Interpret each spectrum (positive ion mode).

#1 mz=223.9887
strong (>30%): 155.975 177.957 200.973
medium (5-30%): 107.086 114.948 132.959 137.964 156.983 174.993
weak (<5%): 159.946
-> Likely inorganic or metal-containing ion. RT = 467 s

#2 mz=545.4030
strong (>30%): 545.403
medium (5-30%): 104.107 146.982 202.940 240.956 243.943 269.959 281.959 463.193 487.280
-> Low-mass fragments fit 104.107 C5H14NO+. No formula scored well. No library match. RT = 464 s

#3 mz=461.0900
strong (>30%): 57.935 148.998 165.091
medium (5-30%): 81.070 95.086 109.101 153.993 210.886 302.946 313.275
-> Low-mass fragments fit 109.101 C8H13+, 95.086 C7H11+, 81.070 C6H9+. No formula scored well. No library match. RT = 468 s

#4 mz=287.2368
strong (>30%): 269.227 [C20H29+ (loss of H2O)] 287.237 [C20H31O+ (precursor)]
medium (5-30%): 105.070 [C8H9+] 117.070 [C9H9+] 131.086 [C10H11+] 145.101 [C11H13+] 157.102 [C12H13+] 171.117 [C13H15+] 185.132 [C14H17+] 243.211 [C18H27+ (loss of C2H4O)]
-> Likely formula C20H32O2 ([M+H-H2O]+, ion C20H31O+). RT = 467 s

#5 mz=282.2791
strong (>30%): 69.070 [C5H9+] 83.086 [C6H11+] 89.060 95.086 [C7H11+] 97.101 [C7H13+] 231.899 236.880 247.243 [C18H31+ (loss of H2O + NH3)] 282.279 [C18H36NO+ (precursor)]
medium (5-30%): 81.070 [C6H9+]
-> Ion formula probably C18H36NO+. RT = 465 s

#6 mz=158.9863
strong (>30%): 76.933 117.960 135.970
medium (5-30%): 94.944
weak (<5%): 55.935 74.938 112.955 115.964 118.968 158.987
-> Likely inorganic or metal-containing ion. RT = 467 s

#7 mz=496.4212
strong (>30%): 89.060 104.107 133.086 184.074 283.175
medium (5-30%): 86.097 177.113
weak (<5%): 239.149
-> Low-mass fragments fit 133.086 C6H13O3+, 104.107 C5H14NO+, 89.060 C4H9O2+, 86.097 C5H12N+. No formula scored well. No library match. RT = 465 s

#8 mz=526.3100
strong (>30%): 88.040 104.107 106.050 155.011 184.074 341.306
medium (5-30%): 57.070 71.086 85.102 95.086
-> Low-mass fragments fit 106.050 C3H8NO3+, 104.107 C5H14NO+, 95.086 C7H11+, 88.040 C3H6NO2+, 85.102 C6H13+, 71.086 C5H11+, 57.070 C4H9+. No formula scored well. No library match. RT = 465 s

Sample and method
Sample origin: Mus musculus
Instrument: Q Exactive
Material: caecum
Extract: methanol-water (1:1)
Method: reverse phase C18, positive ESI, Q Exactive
Study: ABX 3D Mouse Plates 1-16
